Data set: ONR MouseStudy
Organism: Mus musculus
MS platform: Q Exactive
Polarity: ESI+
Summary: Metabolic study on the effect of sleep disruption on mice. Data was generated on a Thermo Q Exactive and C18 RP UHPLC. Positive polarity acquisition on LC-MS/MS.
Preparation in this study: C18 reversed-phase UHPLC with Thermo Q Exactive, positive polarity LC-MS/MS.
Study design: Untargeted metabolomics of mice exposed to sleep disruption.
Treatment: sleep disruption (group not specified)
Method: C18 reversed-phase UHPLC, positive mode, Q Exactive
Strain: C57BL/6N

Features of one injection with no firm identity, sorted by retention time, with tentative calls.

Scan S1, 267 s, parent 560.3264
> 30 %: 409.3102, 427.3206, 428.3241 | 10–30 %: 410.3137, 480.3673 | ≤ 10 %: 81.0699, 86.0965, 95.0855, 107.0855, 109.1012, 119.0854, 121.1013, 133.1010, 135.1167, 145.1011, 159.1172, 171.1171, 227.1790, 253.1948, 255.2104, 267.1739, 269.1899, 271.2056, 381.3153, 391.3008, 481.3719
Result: Ion formula probably C28H50NO8S+.

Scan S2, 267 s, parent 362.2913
> 30 %: 67.0546 [C5H7+], 81.0700 [C6H9+], 109.1012 [C8H13+], 125.0961 [C8H13O+], 155.1067 [C9H15O2+], 173.1173 [C9H17O3+], 187.1328 [C10H19O3+], 195.1380 [C12H19O2+], 203.1276 [C10H19O4+], 277.2158 [C18H29O2+ (loss of CH11NO3)] | 10–30 %: 69.0703 [C5H9+], 71.0858 [C5H11+], 79.0544 [C6H7+], 83.0857 [C6H11+], 93.0699 [C7H9+], 95.0855 [C7H11+], 97.1012 [C7H13+], 99.0805 [C6H11O+], 107.0855 [C8H11+], 119.0855 [C9H11+], 121.1011, 133.1010 [C10H13+], 135.1168 [C10H15+], 149.1325 [C11H17+], 151.1116 [C10H15O+], 159.1168 [C12H15+], 161.1326 [C12H17+], 174.1208, 177.1276 [C12H17O+], 227.1639, 309.2412 [C19H33O3+ (loss of 2 H2O + NH3)] | ≤ 10 %: 135.0807 [C9H11O+], 137.0960 [C9H13O+], 147.1168 [C11H15+], 259.2054 [C18H27O+], 278.2189
Result: Likely the lipid FA 19:1;O3 (C19H36O5, [M+NH4]+).

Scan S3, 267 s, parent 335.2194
> 30 %: 335.2188 [C18H32NaO4+ precursor] | ≤ 10 %: 67.0547 [C5H7+], 69.0702 [C5H9+], 80.0496, 81.0700 [C6H9+], 83.0858 [C6H11+], 93.0698 [C7H9+], 95.0855 [C7H11+], 97.1010 [C7H13+], 107.0856 [C8H11+], 109.1011 [C8H13+], 119.0855 [C9H11+], 121.1011, 123.1166 [C9H15+], 133.1011 [C10H13+], 135.1172 [C10H15+], 143.0186, 145.1011 [C11H13+], 147.1169 [C11H15+], 151.0754 [C9H11O2+], 159.1170 [C12H15+], 161.1319 [C12H17+], 173.1329 [C13H17+], 175.1112 [C12H15O+], 180.1022, 183.1177 [C14H15+], 213.1646 [C16H21+], 240.0541, 271.2047 [C17H28NaO+ (loss of CH2O2 + H2O)], 273.2217, 289.2132 [C17H30NaO2+ (loss of CH2O2)], 299.1993, 301.2151, 317.2106 [C18H30NaO3+ (loss of H2O)], 319.2268, 327.1013
Result: Ion C18H32NaO4+, likely [M+Na]+ of C18H32O4; structure open. Class: Fatty Acyls. This ion alone may not settle the call.

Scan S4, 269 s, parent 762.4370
> 30 %: 76.0218 [C2H6NS+], 95.0854 [C7H11+], 127.0389 [C6H7O3+], 161.1324 [C12H17+], 162.0220 [C5H8NO3S+], 175.1479 [C13H19+], 179.0485, 189.1637 [C14H21+], 203.1796 [C15H23+], 308.0900 | 10–30 %: 81.0699 [C6H9+], 107.0854 [C8H11+], 109.1011 [C8H13+], 119.0855 [C9H11+], 121.1011, 133.1012 [C10H13+], 135.1171 [C10H15+], 145.0491 [C6H9O4+], 147.1168 [C11H15+], 149.1325 [C11H17+], 159.1165 [C12H15+], 163.1475 [C12H19+], 173.1323 [C13H17+], 177.1637 [C13H21+], 187.1481 [C14H19+], 201.1636 [C15H21+], 205.1588 [C14H21O+], 215.1801 [C16H23+], 219.1747 [C15H23O+], 233.0593, 245.0588, 245.1895 [C17H25O+], 290.0797, 391.3351, 409.3466 [C29H45O+], 558.3632
Result: Ion formula probably C40H64N3O9S+.

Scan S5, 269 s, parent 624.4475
> 30 %: 95.0854 [C7H11+], 133.1011 [C10H13+], 149.1325 [C11H17+], 175.1479 [C13H19+], 177.1637 [C13H21+], 189.1637 [C14H21+], 201.1636 [C15H21+], 207.1742 [C14H23O+], 215.1794 [C16H23+], 421.3463, 439.3572, 440.3600, 457.3673 [C30H49O3+] | 10–30 %: 73.0287 [C3H5O2+], 81.0701 [C6H9+], 107.0854 [C8H11+], 109.1012 [C8H13+], 115.0390 [C5H7O3+], 119.0854 [C9H11+], 121.1011, 123.1167 [C9H15+], 135.1167 [C10H15+], 145.1009 [C11H13+], 147.1167 [C11H15+], 159.1170 [C12H15+], 161.1325 [C12H17+], 173.1326 [C13H17+], 187.1482 [C14H19+], 203.1794 [C15H23+], 205.1590 [C14H21O+], 219.1744 [C15H23O+], 233.1896 [C16H25O+], 381.3154, 409.3489, 422.3495, 458.3707
Result: Ion C35H62NO8+, likely [M+NH4]+ of C35H58O8; structure open. Class: Prenol lipids.
Structure candidates for C35H58O8 [M+NH4]+, most likely first: CC1(C)CC2C3=CCC4C5(C)CCC(O)C(C)(CO)C5CCC4(C)C3(C)CCC2(C)C(OC2OCC(O)C(O)C2O)C1O (0.13); CC1(C)CC2C3=CCC4C5(C)CCC(O)C(C)(CO)C5CCC4(C)C3(C)CCC2(C)C(O)C1OC1OCC(O)C(O)C1O (0.05); other (0.82)

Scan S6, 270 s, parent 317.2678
> 30 %: 69.0702 [C5H9+], 81.0700 [C6H9+], 83.0856 [C6H11+], 95.0855 [C7H11+], 97.1012 [C7H13+], 109.1012 [C8H13+], 111.1168 [C8H15+], 121.1011, 135.1167 [C10H15+], 245.2262 [C18H29+ (loss of H8O4)], 263.2366 [C18H31O+ (loss of 3 H2O)] | 10–30 %: 55.0547 [C4H7+], 57.0704 [C4H9+], 67.0546 [C5H7+], 71.0857 [C5H11+], 93.0699 [C7H9+], 97.0649 [C6H9O+], 105.0698 [C8H9+], 107.0855 [C8H11+], 111.0804 [C7H11O+], 119.0855 [C9H11+], 123.1168 [C9H15+], 125.1323 [C9H17+], 133.1011 [C10H13+], 147.1167 [C11H15+], 149.1324 [C11H17+], 151.1118 [C10H15O+], 161.1324 [C12H17+], 163.1480 [C12H19+], 165.1274 [C11H17O+], 175.1480, 179.1432, 189.1637, 249.1846, 264.2397, 281.2468 [C18H33O2+ (loss of 2 H2O)]
Result: [M+H]+ of C18H36O4; probably 9,10-Dihydroxystearic acid, CCCCCCCCC(O)C(O)CCCCCCCC(=O)O or a near isomer. Class: Fatty Acyls.

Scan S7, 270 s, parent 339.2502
> 30 %: 339.2510 [C20H35O4+ precursor] | ≤ 10 %: 55.0547 [C4H7+], 57.0703 [C4H9+], 67.0546 [C5H7+], 69.0702 [C5H9+], 81.0700 [C6H9+], 83.0856 [C6H11+], 93.0697 [C7H9+], 95.0855 [C7H11+], 97.0645 [C6H9O+], 97.1011 [C7H13+], 99.0808 [C6H11O+], 105.0698 [C8H9+], 107.0853 [C8H11+], 109.1010 [C8H13+], 111.0804 [C7H11O+], 117.0702 [C9H9+], 121.1011, 123.1168 [C9H15+], 125.0598 [C7H9O2+], 125.0961 [C8H13O+], 133.1017 [C10H13+], 135.1167 [C10H15+], 137.1326 [C10H17+], 145.1012 [C11H13+], 147.1165 [C11H15+], 159.1174 [C12H15+], 167.1069 [C10H15O2+], 175.1480 [C13H19+], 215.1096, 225.1631 [C17H21+], 264.0175, 282.0280, 317.6546, 320.1589, 321.2389
Result: Ion C20H35O4+, likely [M+H]+ of C20H34O4; structure open.

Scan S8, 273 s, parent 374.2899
> 30 %: 81.0700 [C6H9+], 95.0855 [C7H11+], 121.1013, 135.1168 [C10H15+], 147.1166 [C11H15+], 161.1328 [C12H17+], 228.0475, 355.2632, 356.2666, 357.2787 | 10–30 %: 67.0547 [C5H7+], 69.0702 [C5H9+], 93.0699 [C7H9+], 105.0700 [C8H9+], 107.0854 [C8H11+], 109.1011 [C8H13+], 115.0864, 119.0856 [C9H11+], 123.1169 [C9H15+], 133.1011 [C10H13+], 145.1010 [C11H13+], 149.1323 [C11H17+], 159.1171 [C12H15+], 163.1484 [C12H19+], 173.1326 [C13H17+], 175.1481 [C13H19+], 187.1480 [C14H19+], 191.1066 [C12H15O2+], 193.1223 [C12H17O2+], 199.1482 [C15H19+], 207.1384, 213.1639, 215.1797, 229.0508, 247.1690, 274.0518
Result: Ion formula probably C20H40NO5+. This scan alone may not settle the call.

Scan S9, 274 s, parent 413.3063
> 30 %: 85.0285 [C4H5O2+] | 10–30 %: 60.0812, 81.0700 [C6H9+], 95.0854 [C7H11+], 271.2266 [C16H31O3+], 413.3098 [C27H41O3+ precursor] | ≤ 10 %: 62.0605, 67.0545 [C5H7+], 69.0702 [C5H9+], 79.0545, 83.0856 [C6H11+], 86.0318, 93.0699 [C7H9+], 97.1012, 107.0854 [C8H11+], 109.1011 [C8H13+], 121.1012, 123.1168, 135.1168 [C10H15+], 144.1019, 145.0494, 145.1009, 159.1170, 191.1797, 272.2303, 395.2939
Result: Composition C27H41O3+; not identified further. This scan alone may not settle the call.

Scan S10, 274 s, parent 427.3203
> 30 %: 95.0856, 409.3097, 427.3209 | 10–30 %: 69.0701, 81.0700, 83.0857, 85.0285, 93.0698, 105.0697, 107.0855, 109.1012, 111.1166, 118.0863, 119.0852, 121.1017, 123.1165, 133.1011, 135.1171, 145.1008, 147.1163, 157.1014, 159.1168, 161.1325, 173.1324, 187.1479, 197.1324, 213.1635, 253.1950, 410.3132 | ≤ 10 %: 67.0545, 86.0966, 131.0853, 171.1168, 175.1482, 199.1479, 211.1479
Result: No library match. No confident formula. Losses from the precursor: H2O to 409.3097. Low-mass fragments fit 173.1324 C13H17+, 171.1168 C13H15+, 161.1325 C12H17+, 159.1168 C12H15+, 157.1014 C12H13+, 147.1163 C11H15+, 145.1008 C11H13+, 135.1171 C10H15+, 133.1011 C10H13+, 131.0853 C10H11+, 123.1165 C9H15+, 119.0852 C9H11+, 118.0863 C5H12NO2+, 111.1166 C8H15+, 109.1012 C8H13+, 107.0855 C8H11+, 105.0697 C8H9+, 95.0856 C7H11+, 93.0698 C7H9+, 86.0966 C5H12N+, 85.0285 C4H5O2+, 83.0857 C6H11+, 81.0700 C6H9+, 69.0701 C5H9+, 67.0545 C5H7+.

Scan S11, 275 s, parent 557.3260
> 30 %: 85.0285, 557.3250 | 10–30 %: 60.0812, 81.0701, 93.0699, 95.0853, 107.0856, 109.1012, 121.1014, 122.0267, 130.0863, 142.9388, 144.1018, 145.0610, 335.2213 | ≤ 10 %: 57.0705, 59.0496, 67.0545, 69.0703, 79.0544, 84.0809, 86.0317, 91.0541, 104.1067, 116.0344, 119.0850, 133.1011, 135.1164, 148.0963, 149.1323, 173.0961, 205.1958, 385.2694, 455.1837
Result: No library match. No confident formula. Low-mass fragments fit 135.1164 C10H15+, 109.1012 C8H13+, 107.0856 C8H11+, 95.0853 C7H11+, 93.0699 C7H9+, 85.0285 C4H5O2+, 84.0809 C5H10N+, 81.0701 C6H9+, 79.0544 C6H7+, 67.0545 C5H7+, 60.0812 C3H10N+, 59.0496 C3H7O+. Possible markers: 85.0285 (the acylcarnitine marker).

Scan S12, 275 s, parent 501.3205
> 30 %: 81.0700 [C6H9+], 95.0855 [C7H11+], 107.0853 [C8H11+], 109.1011 [C8H13+], 119.0855 [C9H11+], 121.1010, 122.0268, 125.0596 [C7H9O2+], 130.0498, 133.1011 [C10H13+], 145.1012 [C11H13+], 147.1168 [C11H15+], 157.1012 [C12H13+], 159.1170 [C12H15+], 161.1326 [C12H17+], 164.0377, 173.1325 [C13H17+], 175.1480 [C13H19+], 185.1324 [C14H17+], 187.1481 [C14H19+], 199.1479 [C15H19+], 201.1635 [C15H21+], 233.1529 [C15H21O2+], 245.1533 [C16H21O2+], 437.3056 [C29H41O3+ (loss of CH2O2 + H2O)], 465.2983 [C30H41O4+ (loss of 2 H2O)], 483.3121 [C30H43O5+ (loss of H2O)] | 10–30 %: 93.0698 [C7H9+], 105.0696 [C8H9+], 109.0644 [C7H9O+], 135.1171 [C10H15+], 171.1162 [C13H15+], 189.1635 [C14H21+], 203.1432 [C14H19O+], 419.2973 [C29H39O2+ (loss of CH6O4)], 439.3210 [C29H43O3+ (loss of CH2O3)]
Result: Composition C30H45O6+; not identified further.

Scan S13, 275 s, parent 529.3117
> 30 %: 529.3115 [C29H46NaO7+ precursor] | 10–30 %: 195.0990 [C9H16NaO3+] | ≤ 10 %: 67.0544 [C5H7+], 75.0263, 81.0701 [C6H9+], 83.0856 [C6H11+], 93.0698 [C7H9+], 95.0855 [C7H11+], 105.0698 [C8H9+], 107.0854 [C8H11+], 109.1012 [C8H13+], 111.0802 [C7H11O+], 119.0853 [C9H11+], 121.1011, 123.1162 [C9H15+], 133.1008 [C10H13+], 135.1165 [C10H15+], 145.1007 [C11H13+], 147.1165 [C11H15+], 149.1327 [C11H17+], 159.1166 [C12H15+], 161.1325 [C12H17+], 163.1480 [C12H19+], 171.1167 [C13H15+], 173.1320 [C13H17+], 175.1476 [C13H19+], 177.1639 [C13H21+], 187.1473 [C14H19+], 189.1629 [C14H21+], 196.1024, 201.1632 [C15H21+], 203.1788 [C15H23+], 215.1795 [C16H23+], 277.1790, 453.3357, 511.3043 [C29H44NaO6+ (loss of H2O)]
Result: Ion formula probably C29H46NaO7+. This ion alone may not settle the call.

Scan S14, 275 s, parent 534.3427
> 30 %: 383.3309, 401.3412 | 10–30 %: 69.0702 [C5H9+], 81.0700 [C6H9+], 85.0286 [C4H5O2+], 93.0698 [C7H9+], 95.0855 [C7H11+], 105.0699 [C8H9+], 107.0854 [C8H11+], 109.1011 [C8H13+], 119.0855 [C9H11+], 121.1012, 133.1010 [C10H13+], 135.1165 [C10H15+], 145.1014 [C11H13+], 147.1167 [C11H15+], 159.1170 [C12H15+], 165.0909 [C10H13O2+], 173.1328 [C13H17+], 365.3189, 366.3237, 384.3342, 402.3451, 436.3810 [C27H50NO3+ (loss of H2O4S)], 454.3873 [C27H52NO4+ (loss of SO3)], 463.2873 [C27H43O4S+ (loss of H9NO3)], 534.3458 [C27H52NO7S+ precursor] | ≤ 10 %: 104.1068, 123.1165 [C9H15+], 149.1325 [C11H17+], 161.1323 [C12H17+], 163.1484 [C12H19+], 184.0729, 199.1479 [C15H19+], 215.1788 [C16H23+], 255.2102 [C19H27+]
Result: Ion C27H52NO7S+, likely [M+NH4]+ of C27H48O7S; structure open. Class: Steroids and steroid derivatives.

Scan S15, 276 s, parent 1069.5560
> 30 %: 85.0285 [C4H5O2+], 95.0854 [C7H11+], 127.0388 [C6H7O3+], 141.0181 [C6H5O4+], 145.0494 [C6H9O4+], 201.1635 [C15H21+], 423.3618 [C30H47O+] | 10–30 %: 71.0130 [C3H3O2+], 71.0494 [C4H7O+], 81.0700 [C6H9+], 83.0492 [C5H7O+], 101.0233 [C4H5O3+], 107.0854 [C8H11+], 109.1011 [C8H13+], 111.0439 [C6H7O2+], 119.0854 [C9H11+], 121.1010, 123.1167 [C9H15+], 129.0544 [C6H9O3+], 133.1010 [C10H13+], 135.1166 [C10H15+], 147.1167 [C11H15+], 149.1323 [C11H17+], 161.1324 [C12H17+], 163.1480 [C12H19+], 175.1480 [C13H19+], 177.1636 [C13H21+], 187.1479 [C14H19+], 189.1635 [C14H21+], 191.1791 [C14H23+], 203.1793 [C15H23+], 215.1794 [C16H23+], 217.1950 [C16H25+], 229.1949 [C17H25+], 405.3512 [C30H45+], 424.3650
Result: [M+H]+ of C54H84O21; probably Soyasaponin bg, CC1=C(O)C(=O)CC(OC2CC(C)(C)CC3C4=CCC5C6(C)CCC(OC7OC(C(=O)O)C(O)C(O)C7OC7OC(CO)C(O)C(O)C7OC7OC(C)C(O)C(O)C7O)C(C)(CO)C6CCC5(C)C4(C)CCC23C)O1 or a near isomer.
Structure candidates, most likely first: Soyasaponin bg, CC1=C(O)C(=O)CC(OC2CC(C)(C)CC3C4=CCC5C6(C)CCC(OC7OC(C(=O)O)C(O)C(O)C7OC7OC(CO)C(O)C(O)C7OC7OC(C)C(O)C(O)C7O)C(C)(CO)C6CCC5(C)C4(C)CCC23C)O1 as [M+H]+ (0.21); Primulic acid, CC1OC(OC2C(OC3CCC4(C)C(CCC5(C)C4CC=C4C6CC(C)(C)CCC6(CO)C(O)CC45C)C3(C)C)OC(C(=O)O)C(OC3OC(COC4OC(CO)C(O)C(O)C4O)C(O)C(O)C3O)C2O)C(O)C(O)C1O as [M+H-2H2O]+ (0.03); other (0.76)

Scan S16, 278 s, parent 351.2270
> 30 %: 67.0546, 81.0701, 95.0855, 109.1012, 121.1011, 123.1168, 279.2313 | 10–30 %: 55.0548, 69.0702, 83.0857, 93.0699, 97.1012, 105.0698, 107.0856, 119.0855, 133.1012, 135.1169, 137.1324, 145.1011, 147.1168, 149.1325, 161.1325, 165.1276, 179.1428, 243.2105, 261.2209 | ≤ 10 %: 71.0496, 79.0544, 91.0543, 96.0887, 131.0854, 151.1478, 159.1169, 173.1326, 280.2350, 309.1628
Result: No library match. Tentative formulas, best first: C19H31N2O4+, score 0.63. Top candidate: [M+H]+ of C19H30N2O4. Under C19H31N2O4+: fragments: 279.2313 C18H31O2+, 261.2209 C18H29O+, 243.2105 C18H27+, 179.1428 C12H19O+, 173.1326 C13H17+, 165.1276 C11H17O+, 161.1325 C12H17+, 159.1169 C12H15+, 151.1478 C11H19+, 149.1325 C11H17+, 147.1168 C11H15+, 145.1011 C11H13+, 137.1324 C10H17+, 135.1169 C10H15+, 133.1012 C10H13+, 131.0854 C10H11+, 123.1168 C9H15+, 119.0855 C9H11+, 109.1012 C8H13+, 107.0856 C8H11+, 105.0698 C8H9+, 97.1012 C7H13+, 95.0855 C7H11+, 93.0699 C7H9+, 91.0543 C7H7+, 83.0857 C6H11+, 81.0701 C6H9+, 79.0544 C6H7+, 71.0496 C4H7O+, 69.0702 C5H9+, 67.0546 C5H7+, 55.0548 C4H7+.
